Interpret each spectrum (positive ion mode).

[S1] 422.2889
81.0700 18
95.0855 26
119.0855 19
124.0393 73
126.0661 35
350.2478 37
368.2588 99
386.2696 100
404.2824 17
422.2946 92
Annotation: By mass alone: 126.0661 C5H8N3O+, 124.0393 C6H6NO2+, 95.0855 C7H11+. Formula candidates: C24H40NO5+ 0.37. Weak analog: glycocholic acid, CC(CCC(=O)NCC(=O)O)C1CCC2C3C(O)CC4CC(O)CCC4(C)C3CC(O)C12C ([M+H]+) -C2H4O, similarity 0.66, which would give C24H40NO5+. Retention time: 287 s.

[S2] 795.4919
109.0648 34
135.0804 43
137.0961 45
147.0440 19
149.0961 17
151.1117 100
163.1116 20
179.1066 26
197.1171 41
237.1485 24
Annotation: By mass alone: 151.1117 C10H15O+, 137.0961 C9H13O+, 135.0804 C9H11O+. Retention time: 300 s.

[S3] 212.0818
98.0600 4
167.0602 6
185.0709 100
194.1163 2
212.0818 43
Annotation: Losses from the precursor: HCN to 185.0709. C12H10N3O+; most likely C12H9N3O as [M+H]+. No structure assigned. Estimated probability 0.89. Retention time: 251 s.
Candidates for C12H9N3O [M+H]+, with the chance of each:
- 22% 3-iminophenoxazin-2-amine, N=c1cc2oc3ccccc3nc-2cc1N
- 78% other

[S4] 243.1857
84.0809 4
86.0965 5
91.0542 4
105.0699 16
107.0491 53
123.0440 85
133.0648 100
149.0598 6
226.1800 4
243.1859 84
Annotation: By mass alone: 105.0699 C8H9+. Retention time: 252 s.

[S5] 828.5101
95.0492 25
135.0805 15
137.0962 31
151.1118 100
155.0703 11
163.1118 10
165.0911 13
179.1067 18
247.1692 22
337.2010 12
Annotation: Tentative composition C43H74NO14+. Estimated probability 0.53. Retention time: 311 s.

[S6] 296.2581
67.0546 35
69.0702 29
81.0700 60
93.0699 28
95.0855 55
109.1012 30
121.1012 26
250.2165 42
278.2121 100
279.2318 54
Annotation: Losses from the precursor: NH3 to 279.2318, C2H6O to 250.2165. Tentative composition C18H34NO2+. Estimated probability 0.87. Retention time: 308 s.

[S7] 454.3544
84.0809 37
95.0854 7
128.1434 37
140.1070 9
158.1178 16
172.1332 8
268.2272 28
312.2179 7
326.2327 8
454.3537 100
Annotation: By mass alone: 158.1178 C8H16NO2+, 128.1434 C8H18N+, 84.0809 C5H10N+. Possible markers: 84.0809 (lysine or pipecolate immonium). Retention time: 291 s.

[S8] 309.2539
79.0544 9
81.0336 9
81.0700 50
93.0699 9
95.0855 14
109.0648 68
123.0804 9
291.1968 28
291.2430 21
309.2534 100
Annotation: Losses from the precursor: H2O to 291.2430. Tentative composition C18H33N2O2+. Another ion of the same compound would help confirm this. Estimated probability 0.57. Retention time: 275 s.

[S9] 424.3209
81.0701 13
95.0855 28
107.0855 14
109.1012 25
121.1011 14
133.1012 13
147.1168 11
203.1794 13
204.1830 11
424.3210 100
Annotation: Tentative composition C28H42NO2+. Estimated probability 0.57. Retention time: 299 s.

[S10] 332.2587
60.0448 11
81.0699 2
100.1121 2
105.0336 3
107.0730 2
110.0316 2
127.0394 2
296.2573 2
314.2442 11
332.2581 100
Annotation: Tentative composition C21H34NO2+. Estimated probability 0.87. Retention time: 287 s.

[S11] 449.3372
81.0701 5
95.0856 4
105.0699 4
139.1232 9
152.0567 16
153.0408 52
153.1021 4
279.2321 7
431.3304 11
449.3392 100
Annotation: Tentative composition C26H45N2O4+. Another ion of the same compound would help confirm this. Retention time: 309 s.

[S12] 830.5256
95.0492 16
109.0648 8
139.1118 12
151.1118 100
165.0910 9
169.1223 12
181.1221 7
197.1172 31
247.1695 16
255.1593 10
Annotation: C43H76NO14+; most likely C43H72O14 as [M+NH4]+. No structure assigned. Estimated probability 0.76. Retention time: 292 s.

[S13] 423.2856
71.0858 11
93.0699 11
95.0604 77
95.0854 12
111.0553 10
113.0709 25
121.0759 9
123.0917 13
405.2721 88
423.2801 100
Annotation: By mass alone: 123.0917 C7H11N2+, 113.0709 C5H9N2O+, 95.0604 C5H7N2+. Retention time: 262 s.

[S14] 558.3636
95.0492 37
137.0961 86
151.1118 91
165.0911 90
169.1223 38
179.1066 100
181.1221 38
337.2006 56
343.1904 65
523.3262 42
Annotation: Losses from the precursor: H2O + NH3 to 523.3262. Tentative composition C29H52NO9+. Estimated probability 0.83. Retention time: 265 s.

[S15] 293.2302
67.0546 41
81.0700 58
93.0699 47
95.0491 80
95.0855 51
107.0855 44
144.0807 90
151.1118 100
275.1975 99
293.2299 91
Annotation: By mass alone: 95.0855 C7H11+, 93.0699 C7H9+, 81.0700 C6H9+. Retention time: 252 s.

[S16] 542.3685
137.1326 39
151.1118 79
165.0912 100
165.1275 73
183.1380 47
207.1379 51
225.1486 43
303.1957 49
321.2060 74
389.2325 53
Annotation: Tentative composition C29H52NO8+. Estimated probability 0.80. Retention time: 316 s.

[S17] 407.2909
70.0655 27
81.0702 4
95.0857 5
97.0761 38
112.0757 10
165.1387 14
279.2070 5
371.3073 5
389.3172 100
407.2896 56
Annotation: By mass alone: 165.1387 C10H17N2+, 97.0761 C5H9N2+, 70.0655 C4H8N+. Possible markers: 70.0655 (proline immonium). Retention time: 284 s.

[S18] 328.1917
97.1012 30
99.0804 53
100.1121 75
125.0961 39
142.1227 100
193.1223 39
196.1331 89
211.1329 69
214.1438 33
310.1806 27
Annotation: Losses from the precursor: H2O to 310.1806. By mass alone: 142.1227 C8H16NO+, 100.1121 C6H14N+, 99.0804 C6H11O+. Formula candidates: C20H26NO3+ 0.66. Top candidate: [M+H]+ of C20H25NO3. Retention time: 249 s.

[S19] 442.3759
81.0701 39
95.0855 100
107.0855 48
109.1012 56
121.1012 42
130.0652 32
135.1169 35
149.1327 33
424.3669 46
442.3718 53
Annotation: C30H49O2+; most likely C30H48O2 as [M+H]+. No structure assigned. Likely class: Prenol lipids. The selected precursor is its M+1 isotope peak. Estimated probability 0.71. Retention time: 313 s.

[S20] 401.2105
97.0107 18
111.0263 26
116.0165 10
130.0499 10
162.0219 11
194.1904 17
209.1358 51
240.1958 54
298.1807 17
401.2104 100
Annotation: By mass alone: 130.0499 C5H8NO3+. Formula candidates: C19H33N2O5S+ 0.88. Top candidate: [M+H]+ of C19H32N2O5S. Retention time: 286 s.

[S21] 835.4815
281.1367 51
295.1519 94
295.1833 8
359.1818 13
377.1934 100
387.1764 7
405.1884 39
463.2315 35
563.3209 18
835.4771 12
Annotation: C43H72NaO14+; most likely C43H72O14 as [M+Na]+. No structure assigned. Another ion of the same compound would help confirm this. Estimated probability 0.72. Retention time: 290 s.

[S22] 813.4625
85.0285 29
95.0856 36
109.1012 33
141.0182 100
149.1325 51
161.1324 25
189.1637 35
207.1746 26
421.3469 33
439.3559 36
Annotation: Tentatively Kudzusaponin SA1, CC1(C)CC2C3=CCC4C5(C)CCC(OC6OC(C(=O)O)C(O)C(O)C6OC6OC(CO)C(O)C(O)C6O)C(C)(CO)C5CCC4(C)C3(C)CCC2(C)C(O)C1O or a related isomer (C42H68O15, [M+H]+). Estimated probability 0.52. Retention time: 258 s.

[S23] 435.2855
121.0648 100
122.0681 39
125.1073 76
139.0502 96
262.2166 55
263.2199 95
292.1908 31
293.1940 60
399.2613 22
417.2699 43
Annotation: Tentative composition C24H39N2O5+. Estimated probability 0.80. Retention time: 307 s.

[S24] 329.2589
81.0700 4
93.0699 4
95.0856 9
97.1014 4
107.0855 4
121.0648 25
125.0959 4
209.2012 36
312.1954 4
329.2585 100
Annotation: Tentative composition C21H33N2O+. Estimated probability 0.53. Retention time: 285 s.

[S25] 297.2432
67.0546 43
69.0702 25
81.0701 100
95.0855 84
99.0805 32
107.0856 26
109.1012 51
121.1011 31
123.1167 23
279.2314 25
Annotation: Tentatively the lipid FA 18:1;O2 (C18H34O4, [M+H-H2O]+). Estimated probability 0.55. Retention time: 306 s.

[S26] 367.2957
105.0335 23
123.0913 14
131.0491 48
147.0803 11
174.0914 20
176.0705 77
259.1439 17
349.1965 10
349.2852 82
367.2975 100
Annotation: Losses from the precursor: H2O to 349.2852. C21H39N2O3+; most likely C21H38N2O3 as [M+H]+. No structure assigned. Estimated probability 0.75. Retention time: 260 s.

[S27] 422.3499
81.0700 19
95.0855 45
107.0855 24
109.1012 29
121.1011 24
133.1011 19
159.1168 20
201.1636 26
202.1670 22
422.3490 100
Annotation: By mass alone: 109.1012 C8H13+, 107.0855 C8H11+, 95.0855 C7H11+. Retention time: 313 s.

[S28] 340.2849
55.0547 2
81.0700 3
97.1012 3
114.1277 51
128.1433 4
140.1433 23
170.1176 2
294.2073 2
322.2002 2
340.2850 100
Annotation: Tentative composition C20H38NO3+. Estimated probability 0.79. Retention time: 262 s.

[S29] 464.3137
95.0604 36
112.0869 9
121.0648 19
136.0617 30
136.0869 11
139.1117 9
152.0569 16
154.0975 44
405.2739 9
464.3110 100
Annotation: Tentative composition C28H43NNaO3+. Another ion of the same compound would help confirm this. Retention time: 255 s.

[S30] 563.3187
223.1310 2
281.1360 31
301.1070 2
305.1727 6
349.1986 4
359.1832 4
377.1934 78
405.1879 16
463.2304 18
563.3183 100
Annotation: Tentative composition C29H48NaO9+. Another ion of the same compound would help confirm this. Estimated probability 0.80. Retention time: 263 s.

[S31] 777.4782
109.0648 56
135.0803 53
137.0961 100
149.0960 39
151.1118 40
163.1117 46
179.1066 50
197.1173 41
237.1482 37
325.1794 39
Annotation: Tentative composition C43H69O12+. Estimated probability 0.61. Retention time: 301 s.
Candidates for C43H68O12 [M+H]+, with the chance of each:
- 21% Antibiotic PC 766B, CC=CC=CC1OC(O)(C(C)C(O)C(C)C2OC(=O)C(OC)=CC(C)=CC(C)C(O)C(C)CC(C)=CC=CC2OC)CC(OC2CC(O)C(O)C(C)O2)C1C
- 79% other

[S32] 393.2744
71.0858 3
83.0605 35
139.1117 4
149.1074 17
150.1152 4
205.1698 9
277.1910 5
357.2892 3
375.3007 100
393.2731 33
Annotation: Tentative composition C22H37N2O4+. Another ion of the same compound would help confirm this. Retention time: 271 s.

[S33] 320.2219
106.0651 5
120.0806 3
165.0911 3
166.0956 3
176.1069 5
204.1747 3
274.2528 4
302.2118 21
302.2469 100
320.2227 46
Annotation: Losses from the precursor: H2O to 302.2118. C19H30NO3+; most likely C19H29NO3 as [M+H]+. No structure assigned. Retention time: 297 s.

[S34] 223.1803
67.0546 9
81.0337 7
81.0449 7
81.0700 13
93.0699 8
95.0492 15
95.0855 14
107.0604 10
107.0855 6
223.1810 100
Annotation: Tentative composition C13H23N2O+. This spectrum alone may not be enough to confirm it. Estimated probability 0.68. Retention time: 288 s.

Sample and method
Source given for the study: environmental samples
Mass spectrometer: Q Exactive
Preparation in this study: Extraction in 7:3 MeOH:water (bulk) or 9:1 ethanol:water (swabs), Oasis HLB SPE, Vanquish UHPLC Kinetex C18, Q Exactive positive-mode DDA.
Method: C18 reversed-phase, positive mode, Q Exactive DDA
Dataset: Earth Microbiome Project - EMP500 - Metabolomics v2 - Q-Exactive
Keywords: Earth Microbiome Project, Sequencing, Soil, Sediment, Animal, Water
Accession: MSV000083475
